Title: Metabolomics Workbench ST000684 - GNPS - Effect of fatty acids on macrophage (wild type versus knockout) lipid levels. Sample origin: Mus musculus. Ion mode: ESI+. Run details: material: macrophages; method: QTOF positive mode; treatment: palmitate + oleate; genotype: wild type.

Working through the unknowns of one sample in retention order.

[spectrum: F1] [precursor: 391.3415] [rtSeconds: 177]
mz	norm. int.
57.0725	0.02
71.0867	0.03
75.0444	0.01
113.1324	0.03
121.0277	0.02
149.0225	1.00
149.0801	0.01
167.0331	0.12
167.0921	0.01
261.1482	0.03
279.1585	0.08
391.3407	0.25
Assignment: Tentative composition C22H47O5+. This spectrum alone may not be enough to confirm it.

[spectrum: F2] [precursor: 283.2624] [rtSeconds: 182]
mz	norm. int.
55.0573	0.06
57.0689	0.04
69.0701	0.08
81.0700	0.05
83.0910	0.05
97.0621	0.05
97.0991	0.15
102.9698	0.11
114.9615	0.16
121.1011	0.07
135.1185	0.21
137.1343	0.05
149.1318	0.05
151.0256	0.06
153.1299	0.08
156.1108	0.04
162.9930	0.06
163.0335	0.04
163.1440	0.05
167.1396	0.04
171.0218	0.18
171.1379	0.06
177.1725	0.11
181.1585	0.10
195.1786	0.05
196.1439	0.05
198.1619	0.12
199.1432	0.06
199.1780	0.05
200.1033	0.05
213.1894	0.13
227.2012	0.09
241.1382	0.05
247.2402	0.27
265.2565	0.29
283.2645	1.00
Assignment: Precursor loses 2 H2O to 247.2402. Low-mass fragments fit 81.0700 C6H9+, 69.0701 C5H9+, 57.0689 C4H9+.

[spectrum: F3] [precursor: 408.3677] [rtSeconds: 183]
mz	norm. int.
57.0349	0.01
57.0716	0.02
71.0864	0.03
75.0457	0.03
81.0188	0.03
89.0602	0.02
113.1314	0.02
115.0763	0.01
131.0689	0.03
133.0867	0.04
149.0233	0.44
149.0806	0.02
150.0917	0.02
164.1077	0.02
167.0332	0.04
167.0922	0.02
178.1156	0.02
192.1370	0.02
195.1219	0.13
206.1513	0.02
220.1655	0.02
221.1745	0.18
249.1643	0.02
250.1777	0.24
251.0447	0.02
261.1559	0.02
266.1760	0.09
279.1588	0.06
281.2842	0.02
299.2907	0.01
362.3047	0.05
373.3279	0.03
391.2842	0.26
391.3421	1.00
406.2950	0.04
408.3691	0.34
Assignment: Tentative composition C22H50NO5+. (p = 0.66).
Annotated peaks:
- m/z 195.1219 C8H19O5+
- m/z 221.1745 C11H25O4+
- m/z 391.3421 C22H47O5+ (loss of NH3)
- m/z 408.3691 precursor
Chance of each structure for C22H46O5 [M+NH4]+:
- 2-[2-[2-(2-tetradecoxyethoxy)ethoxy]ethoxy]ethanol, CCCCCCCCCCCCCCOCCOCCOCCOCCO 21%
- CC(C)CCCC(C)CCCC(C)CCCOCC(O)COCC(O)CO 14%
- 3-(3-hexadecoxy-2-hydroxypropoxy)propane-1,2-diol, CCCCCCCCCCCCCCCCOCC(O)COCC(O)CO 3%
- something else 62%

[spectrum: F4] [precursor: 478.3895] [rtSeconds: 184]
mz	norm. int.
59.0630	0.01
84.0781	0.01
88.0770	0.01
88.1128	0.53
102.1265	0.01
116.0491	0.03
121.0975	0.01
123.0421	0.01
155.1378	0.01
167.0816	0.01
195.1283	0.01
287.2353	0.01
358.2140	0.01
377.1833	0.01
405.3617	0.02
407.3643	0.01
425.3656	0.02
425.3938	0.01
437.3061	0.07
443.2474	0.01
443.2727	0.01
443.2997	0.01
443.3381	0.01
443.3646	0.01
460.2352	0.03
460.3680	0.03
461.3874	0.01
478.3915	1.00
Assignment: Ion formula C29H52NO4+; adduct and structure open. This scan alone may not settle the call. (p = 0.91).
Annotated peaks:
- m/z 88.1128 C5H14N+
- m/z 116.0491 C8H6N+
- m/z 478.3915 precursor

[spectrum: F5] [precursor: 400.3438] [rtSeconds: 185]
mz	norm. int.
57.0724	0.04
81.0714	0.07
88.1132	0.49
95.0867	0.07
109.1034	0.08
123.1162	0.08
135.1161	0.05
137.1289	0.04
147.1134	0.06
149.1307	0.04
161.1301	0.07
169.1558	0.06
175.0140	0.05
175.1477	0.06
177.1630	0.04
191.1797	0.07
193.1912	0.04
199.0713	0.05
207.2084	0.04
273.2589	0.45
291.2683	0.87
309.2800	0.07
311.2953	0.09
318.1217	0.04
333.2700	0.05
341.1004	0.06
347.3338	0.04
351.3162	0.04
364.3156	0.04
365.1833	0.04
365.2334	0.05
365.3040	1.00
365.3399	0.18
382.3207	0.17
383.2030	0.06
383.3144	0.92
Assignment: C23H46NO4+; most likely C23H42O4 as [M+NH4]+. No structure assigned. (p = 0.96).
Annotated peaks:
- m/z 123.1162 C9H15+
- m/z 135.1161 C10H15+
- m/z 175.1477 C13H19+
- m/z 191.1797 C14H23+
- m/z 273.2589 C20H33+
- m/z 291.2683 C20H35O+
- m/z 309.2800 C20H37O2+ (loss of C3H9NO2)
- m/z 311.2953 C20H39O2+ (loss of C3H7NO2)
- m/z 365.3040 C23H41O3+ (loss of H2O + NH3)
- m/z 383.3144 C23H43O4+ (loss of NH3)

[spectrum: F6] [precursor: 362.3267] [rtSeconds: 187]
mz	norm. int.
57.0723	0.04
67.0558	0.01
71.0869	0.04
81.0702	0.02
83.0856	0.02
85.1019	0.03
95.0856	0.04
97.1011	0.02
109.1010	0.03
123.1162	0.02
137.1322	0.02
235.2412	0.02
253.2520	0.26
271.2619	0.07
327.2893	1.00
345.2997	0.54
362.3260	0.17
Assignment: Likely the lipid MG 17:0 (C20H40O4, [M+NH4]+). (p = 0.83).
Annotated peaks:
- m/z 253.2520 C17H33O+
- m/z 271.2619 C17H35O2+ (loss of C3H9NO2)
- m/z 327.2893 C20H39O3+ (loss of H2O + NH3)
- m/z 345.2997 C20H41O4+ (loss of NH3)
- m/z 362.3260 precursor

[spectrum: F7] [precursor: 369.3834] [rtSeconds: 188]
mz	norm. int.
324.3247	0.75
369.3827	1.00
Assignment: C23H49N2O+; most likely C23H48N2O as [M+H]+. No structure assigned. This scan alone may not settle the call. (p = 0.72).
Annotated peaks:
- m/z 324.3247 C21H42NO+ (loss of C2H7N)
- m/z 369.3827 precursor
Chance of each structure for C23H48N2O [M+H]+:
- Stearamidopropyl dimethylamine, CCCCCCCCCCCCCCCCCC(=O)NCCCN(C)C 35%
- N-[3-(dimethylamino)propyl]-16-methylheptadecanamide, CC(C)CCCCCCCCCCCCCCC(=O)NCCCN(C)C 21%
- N-[1-(dimethylamino)propan-2-yl]octadecanamide, CCCCCCCCCCCCCCCCCC(=O)NC(C)CN(C)C 6%
- something else 38%

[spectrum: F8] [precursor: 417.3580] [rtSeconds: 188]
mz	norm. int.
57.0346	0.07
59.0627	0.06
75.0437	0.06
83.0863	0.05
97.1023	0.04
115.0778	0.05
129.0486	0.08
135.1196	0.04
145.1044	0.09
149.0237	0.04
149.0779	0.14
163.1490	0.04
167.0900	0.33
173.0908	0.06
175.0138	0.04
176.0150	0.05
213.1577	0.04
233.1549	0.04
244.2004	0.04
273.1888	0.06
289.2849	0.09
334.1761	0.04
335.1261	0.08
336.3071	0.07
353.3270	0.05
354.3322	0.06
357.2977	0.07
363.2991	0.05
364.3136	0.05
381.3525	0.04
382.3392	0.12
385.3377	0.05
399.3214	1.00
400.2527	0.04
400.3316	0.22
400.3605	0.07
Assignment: Precursor loses NH3 to 400.3316. Low-mass fragments fit 83.0863 C6H11+, 75.0437 C3H7O2+.

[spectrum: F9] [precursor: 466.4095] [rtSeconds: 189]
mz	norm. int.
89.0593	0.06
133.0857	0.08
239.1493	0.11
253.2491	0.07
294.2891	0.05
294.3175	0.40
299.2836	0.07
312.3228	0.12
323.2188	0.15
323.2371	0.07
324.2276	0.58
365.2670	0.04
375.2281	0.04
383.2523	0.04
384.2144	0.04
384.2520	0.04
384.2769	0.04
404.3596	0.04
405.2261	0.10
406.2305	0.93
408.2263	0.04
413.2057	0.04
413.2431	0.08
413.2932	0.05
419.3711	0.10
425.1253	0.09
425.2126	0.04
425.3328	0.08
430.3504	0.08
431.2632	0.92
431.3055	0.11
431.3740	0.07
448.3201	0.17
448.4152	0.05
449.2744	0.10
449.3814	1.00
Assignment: Ion formula C25H56NO6+; adduct and structure open. This scan alone may not settle the call.

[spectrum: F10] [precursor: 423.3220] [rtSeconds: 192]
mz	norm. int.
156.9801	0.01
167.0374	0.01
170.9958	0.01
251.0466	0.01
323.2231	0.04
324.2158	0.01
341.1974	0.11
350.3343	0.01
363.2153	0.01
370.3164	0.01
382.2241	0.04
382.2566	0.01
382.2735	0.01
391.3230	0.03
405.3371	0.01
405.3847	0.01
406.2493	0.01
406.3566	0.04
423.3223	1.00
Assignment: Tentative composition C27H44NaO2+. Another ion of the same compound would help confirm this.

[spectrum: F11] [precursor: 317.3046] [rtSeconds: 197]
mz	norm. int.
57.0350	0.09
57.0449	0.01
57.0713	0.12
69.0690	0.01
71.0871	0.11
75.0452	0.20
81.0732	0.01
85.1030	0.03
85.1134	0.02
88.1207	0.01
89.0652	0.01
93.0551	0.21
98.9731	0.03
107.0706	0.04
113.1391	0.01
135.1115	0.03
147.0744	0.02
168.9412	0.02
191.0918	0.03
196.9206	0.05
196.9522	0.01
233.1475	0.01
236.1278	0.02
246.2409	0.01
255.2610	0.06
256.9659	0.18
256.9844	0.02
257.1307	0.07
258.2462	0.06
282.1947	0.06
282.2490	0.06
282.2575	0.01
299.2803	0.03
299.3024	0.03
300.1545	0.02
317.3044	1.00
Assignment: Likely the lipid MG O-16:0 (C19H40O3, [M+H]+).

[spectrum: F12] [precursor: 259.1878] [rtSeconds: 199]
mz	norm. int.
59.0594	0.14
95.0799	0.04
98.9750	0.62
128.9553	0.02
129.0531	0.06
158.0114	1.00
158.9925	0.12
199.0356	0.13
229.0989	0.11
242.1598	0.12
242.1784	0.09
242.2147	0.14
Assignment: Precursor loses NH3 to 242.1598. Low-mass fragments fit 59.0594 C2H7N2+.

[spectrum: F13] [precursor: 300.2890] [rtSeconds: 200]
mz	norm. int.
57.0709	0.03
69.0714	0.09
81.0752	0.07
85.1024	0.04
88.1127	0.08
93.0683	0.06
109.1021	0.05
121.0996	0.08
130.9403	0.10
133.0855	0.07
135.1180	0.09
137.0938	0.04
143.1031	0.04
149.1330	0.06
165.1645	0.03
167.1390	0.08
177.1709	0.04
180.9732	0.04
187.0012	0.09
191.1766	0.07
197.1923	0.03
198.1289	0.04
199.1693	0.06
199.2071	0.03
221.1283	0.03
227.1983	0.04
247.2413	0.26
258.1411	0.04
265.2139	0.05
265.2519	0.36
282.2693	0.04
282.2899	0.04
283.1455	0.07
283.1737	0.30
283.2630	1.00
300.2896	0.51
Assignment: A weak lead: FA 18:1, C18H34O2, [M+NH4]+. This scan alone may not settle the call. (p = 0.67).
Annotated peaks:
- m/z 149.1330 C11H17+
- m/z 199.1693 C12H23O2+
- m/z 247.2413 C18H31+ (loss of 2 H2O + NH3)
- m/z 265.2519 C18H33O+ (loss of H2O + NH3)
- m/z 283.2630 C18H35O2+ (loss of NH3)
- m/z 300.2896 precursor

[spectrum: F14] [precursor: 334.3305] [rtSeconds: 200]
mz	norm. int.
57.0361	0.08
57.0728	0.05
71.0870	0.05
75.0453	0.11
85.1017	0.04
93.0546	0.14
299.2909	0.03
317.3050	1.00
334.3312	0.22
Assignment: A weak lead: MG O-16:0, C19H40O3, [M+NH4]+. (p = 0.68).
Annotated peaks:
- m/z 93.0546 C3H9O3+
- m/z 317.3050 C19H41O3+ (loss of NH3)
- m/z 334.3312 precursor

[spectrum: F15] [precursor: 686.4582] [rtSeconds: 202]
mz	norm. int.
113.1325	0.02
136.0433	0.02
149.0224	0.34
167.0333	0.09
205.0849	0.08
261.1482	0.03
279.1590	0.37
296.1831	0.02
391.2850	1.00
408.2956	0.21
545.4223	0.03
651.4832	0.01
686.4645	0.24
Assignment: Formula candidates: C40H64NO8+ 0.11.

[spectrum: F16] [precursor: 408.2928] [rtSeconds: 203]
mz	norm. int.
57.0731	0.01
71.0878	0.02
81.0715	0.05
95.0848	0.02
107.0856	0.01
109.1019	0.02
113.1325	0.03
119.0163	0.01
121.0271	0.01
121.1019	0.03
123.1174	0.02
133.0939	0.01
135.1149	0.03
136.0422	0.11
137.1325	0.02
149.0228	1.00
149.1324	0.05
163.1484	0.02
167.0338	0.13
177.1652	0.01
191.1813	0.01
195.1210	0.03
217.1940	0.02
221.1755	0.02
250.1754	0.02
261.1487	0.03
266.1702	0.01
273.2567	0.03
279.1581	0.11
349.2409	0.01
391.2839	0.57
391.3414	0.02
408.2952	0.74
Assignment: Tentative composition C24H42NO2S+. This scan alone may not settle the call. Much of the strong signal is not assigned to this ion.
